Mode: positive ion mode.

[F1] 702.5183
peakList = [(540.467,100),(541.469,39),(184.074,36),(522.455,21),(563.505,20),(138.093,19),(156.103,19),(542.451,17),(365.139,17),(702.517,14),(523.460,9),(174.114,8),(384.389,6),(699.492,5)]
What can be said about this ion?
Precursor loses C6H10O5 to 540.467, C6H12O6 to 522.455. Candidate ion formulas, none certain: C38H72NO10+ (score 0.18, explains 94%). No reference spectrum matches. Retention time: 527 s.

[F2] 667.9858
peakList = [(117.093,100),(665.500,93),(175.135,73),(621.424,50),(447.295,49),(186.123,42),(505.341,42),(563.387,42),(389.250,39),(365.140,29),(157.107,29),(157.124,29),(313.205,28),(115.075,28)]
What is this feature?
Low-mass fragments fit 157.124 C9H17O2+. No confident formula. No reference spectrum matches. Retention time: 532 s.

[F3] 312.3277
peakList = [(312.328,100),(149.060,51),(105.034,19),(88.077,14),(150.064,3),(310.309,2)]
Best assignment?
Ion formula C20H42NO+; adduct and structure open. A better scan would help confirm this. Retention time: 533 s.

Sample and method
Sample origin: Homo sapiens
Instrument: maXis
Preparation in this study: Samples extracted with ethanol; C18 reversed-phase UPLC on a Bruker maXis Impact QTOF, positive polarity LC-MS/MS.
Material: feces
Method: C18 RP-UPLC maXis Impact positive mode
Clinical group: healthy late preterm infant
Tags: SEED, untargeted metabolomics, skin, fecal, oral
